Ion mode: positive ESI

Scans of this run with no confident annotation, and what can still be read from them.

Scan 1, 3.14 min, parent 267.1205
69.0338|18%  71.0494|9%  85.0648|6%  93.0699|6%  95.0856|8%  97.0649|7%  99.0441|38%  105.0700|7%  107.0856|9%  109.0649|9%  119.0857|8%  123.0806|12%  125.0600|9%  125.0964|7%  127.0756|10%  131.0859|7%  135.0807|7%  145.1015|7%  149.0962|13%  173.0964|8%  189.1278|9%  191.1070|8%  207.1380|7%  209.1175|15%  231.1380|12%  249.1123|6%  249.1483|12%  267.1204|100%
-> Ion C12H20NaO5+, likely [M+Na]+ of C12H20O5; structure open. Confidence 0.84.
Assigned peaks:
69.0338 C4H5O+
71.0494 C4H7O+
85.0648 C5H9O+
93.0699 C7H9+
95.0856 C7H11+
97.0649 C6H9O+
99.0441 C5H7O2+
105.0700 C8H9+
107.0856 C8H11+
109.0649 C7H9O+
119.0857 C9H11+
123.0806 C8H11O+
125.0600 C7H9O2+
125.0964 C8H13O+
127.0756 C7H11O2+
131.0859 C10H11+
135.0807 C9H11O+
145.1015 C11H13+
149.0962 C10H13O+
173.0964 C12H13O+
191.1070 C12H15O2+
209.1175 C12H17O3+
267.1204 C12H20NaO5+ precursor

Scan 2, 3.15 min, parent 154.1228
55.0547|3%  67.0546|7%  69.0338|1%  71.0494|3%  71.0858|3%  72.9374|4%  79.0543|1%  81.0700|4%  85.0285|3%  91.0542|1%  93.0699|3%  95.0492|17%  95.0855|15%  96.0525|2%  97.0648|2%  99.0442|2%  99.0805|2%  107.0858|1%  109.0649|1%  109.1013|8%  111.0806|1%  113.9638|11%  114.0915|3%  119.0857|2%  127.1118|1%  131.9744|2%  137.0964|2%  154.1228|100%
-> Ion C9H16NO+, likely [M+H]+ of C9H15NO; structure open. Confidence 0.84.
Assigned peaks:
55.0547 C4H7+
67.0546 C5H7+
69.0338 C4H5O+
71.0494 C4H7O+
71.0858 C5H11+
79.0543 C6H7+
81.0700 C6H9+
91.0542 C7H7+
93.0699 C7H9+
95.0492 C6H7O+
95.0855 C7H11+
97.0648 C6H9O+
99.0805 C6H11O+
107.0858 C8H11+
109.0649 C7H9O+
109.1013 C8H13+
111.0806 C7H11O+
114.0915 C6H12NO+
119.0857 C9H11+
127.1118 C8H15O+
137.0964 C9H13O+
154.1228 C9H16NO+ precursor

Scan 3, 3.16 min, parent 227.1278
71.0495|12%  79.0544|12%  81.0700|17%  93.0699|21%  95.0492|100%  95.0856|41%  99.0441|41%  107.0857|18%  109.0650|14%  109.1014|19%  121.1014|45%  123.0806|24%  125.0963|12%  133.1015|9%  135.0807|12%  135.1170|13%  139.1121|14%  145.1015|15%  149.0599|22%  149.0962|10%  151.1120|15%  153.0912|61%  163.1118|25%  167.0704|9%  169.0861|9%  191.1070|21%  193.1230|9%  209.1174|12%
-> Composition C12H19O4+; not identified further. This scan alone may not settle the call. Confidence 0.98.
Assigned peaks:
71.0495 C4H7O+
79.0544 C6H7+
81.0700 C6H9+
93.0699 C7H9+
95.0492 C6H7O+
95.0856 C7H11+
99.0441 C5H7O2+
107.0857 C8H11+
109.0650 C7H9O+
109.1014 C8H13+
121.1014 C9H13+
123.0806 C8H11O+
125.0963 C8H13O+
133.1015 C10H13+
135.0807 C9H11O+
135.1170 C10H15+
139.1121 C9H15O+
145.1015 C11H13+
149.0599 C9H9O2+
149.0962 C10H13O+
151.1120 C10H15O+
153.0912 C9H13O2+
163.1118 C11H15O+
167.0704 C9H11O3+
169.0861 C9H13O3+
191.1070 C12H15O2+
209.1174 C12H17O3+

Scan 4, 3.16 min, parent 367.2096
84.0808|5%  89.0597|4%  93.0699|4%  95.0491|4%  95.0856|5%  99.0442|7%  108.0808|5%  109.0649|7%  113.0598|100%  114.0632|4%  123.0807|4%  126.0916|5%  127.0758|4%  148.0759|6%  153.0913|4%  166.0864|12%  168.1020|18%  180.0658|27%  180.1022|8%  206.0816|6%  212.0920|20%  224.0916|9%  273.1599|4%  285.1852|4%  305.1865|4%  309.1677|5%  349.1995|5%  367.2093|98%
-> Tentative composition C18H32NaO6+. This scan alone may not settle the call. Confidence 0.74.
Assigned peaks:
93.0699 C7H9+
95.0856 C7H11+
99.0442 C5H7O2+
109.0649 C7H9O+
113.0598 C6H9O2+
123.0807 C8H11O+
127.0758 C7H11O2+
309.1677 C15H26NaO5+
349.1995 C18H30NaO5+
367.2093 C18H32NaO6+ precursor

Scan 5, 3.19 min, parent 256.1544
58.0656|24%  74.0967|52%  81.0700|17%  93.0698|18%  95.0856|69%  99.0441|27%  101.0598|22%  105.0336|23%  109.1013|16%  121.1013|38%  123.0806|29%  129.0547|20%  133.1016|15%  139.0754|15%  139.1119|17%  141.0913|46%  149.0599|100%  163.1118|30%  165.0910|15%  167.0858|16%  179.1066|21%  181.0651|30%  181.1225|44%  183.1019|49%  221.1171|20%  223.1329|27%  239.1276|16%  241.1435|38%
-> Composition C13H22NO4+; not identified further. Likely class: Benzene and substituted derivatives. Confidence 0.98.
Assigned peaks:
81.0700 C6H9+
93.0698 C7H9+
95.0856 C7H11+
99.0441 C5H7O2+
101.0598 C5H9O2+
105.0336 C7H5O+
109.1013 C8H13+
121.1013 C9H13+
123.0806 C8H11O+
129.0547 C6H9O3+
133.1016 C10H13+
139.0754 C8H11O2+
139.1119 C9H15O+
141.0913 C8H13O2+
163.1118 C11H15O+
165.0910 C10H13O2+
167.0858 C13H11+
179.1066 C11H15O2+
181.1225 C11H17O2+
183.1019 C10H15O3+
221.1171 C13H17O3+
239.1276 C13H19O4+

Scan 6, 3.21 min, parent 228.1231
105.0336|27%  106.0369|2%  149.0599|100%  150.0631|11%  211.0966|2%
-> [M+NH4]+ of C11H14O4, probably 2-(2-Hydroxyethoxy)ethyl benzoate, O=C(OCCOCCO)c1ccccc1. Likely class: Benzene and substituted derivatives. Confidence 0.82.
Assigned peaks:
105.0336 C7H5O+ benzoyl
149.0599 C9H9O2+ (piece *CCOC(=O)c1ccccc1)
Possible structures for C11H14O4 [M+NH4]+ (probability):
82% 2-(2-Hydroxyethoxy)ethyl benzoate, O=C(OCCOCCO)c1ccccc1
18% other

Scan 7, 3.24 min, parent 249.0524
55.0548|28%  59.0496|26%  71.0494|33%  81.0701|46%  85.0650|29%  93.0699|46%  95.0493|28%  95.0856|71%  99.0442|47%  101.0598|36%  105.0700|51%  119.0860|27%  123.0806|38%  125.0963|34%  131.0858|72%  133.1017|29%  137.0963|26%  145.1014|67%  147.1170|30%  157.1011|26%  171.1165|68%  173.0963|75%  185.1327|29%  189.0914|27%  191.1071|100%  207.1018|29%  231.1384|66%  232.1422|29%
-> Tentative composition C11H14KO4+. Confidence 0.52.
Assigned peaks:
55.0548 C4H7+
59.0496 C3H7O+
71.0494 C4H7O+
81.0701 C6H9+
85.0650 C5H9O+
93.0699 C7H9+
95.0493 C6H7O+
95.0856 C7H11+
99.0442 C5H7O2+
101.0598 C5H9O2+
105.0700 C8H9+
119.0860 C9H11+
123.0806 C8H11O+
125.0963 C8H13O+
131.0858 C10H11+
137.0963 C9H13O+

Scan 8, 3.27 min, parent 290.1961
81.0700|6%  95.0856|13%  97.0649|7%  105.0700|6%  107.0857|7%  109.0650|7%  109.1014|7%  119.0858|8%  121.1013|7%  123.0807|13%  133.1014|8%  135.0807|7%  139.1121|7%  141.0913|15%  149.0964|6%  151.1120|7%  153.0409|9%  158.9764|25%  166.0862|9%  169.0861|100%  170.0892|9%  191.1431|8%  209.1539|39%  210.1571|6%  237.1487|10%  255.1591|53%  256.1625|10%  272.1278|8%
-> Ion C14H28NO5+, likely [M+NH4]+ of C14H24O5; structure open. Confidence 0.79.
Assigned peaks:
81.0700 C6H9+
95.0856 C7H11+
97.0649 C6H9O+
105.0700 C8H9+
107.0857 C8H11+
109.0650 C7H9O+
109.1014 C8H13+
119.0858 C9H11+
121.1013 C9H13+
123.0807 C8H11O+
133.1014 C10H13+
135.0807 C9H11O+
139.1121 C9H15O+
141.0913 C8H13O2+
149.0964 C10H13O+
151.1120 C10H15O+
191.1431 C13H19O+
209.1539 C13H21O2+
237.1487 C14H21O3+
255.1591 C14H23O4+
